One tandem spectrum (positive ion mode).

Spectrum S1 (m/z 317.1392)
(105.0321, 5283) C7H5O+; (123.0435, 1415) C7H7O2+; (145.0816, 692); (149.0577, 8335) C9H9O2+; (149.0850, 723); (150.0594, 1698); (177.0904, 10000) C11H13O2+; (178.0936, 2515); (251.9836, 660); (272.1011, 881); (272.1503, 723); (285.2229, 755); (294.1697, 723); (298.0459, 723)
Result: Ion formula probably C18H21O5+. It comes off at 1.1 min.

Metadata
Source: Homo sapiens
Mass spectrometer: maXis
Preparation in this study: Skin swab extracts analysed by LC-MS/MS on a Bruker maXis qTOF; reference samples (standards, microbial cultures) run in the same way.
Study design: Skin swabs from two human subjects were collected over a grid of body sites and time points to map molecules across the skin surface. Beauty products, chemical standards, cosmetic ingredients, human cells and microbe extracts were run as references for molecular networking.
This injection: material: skin swab
Study: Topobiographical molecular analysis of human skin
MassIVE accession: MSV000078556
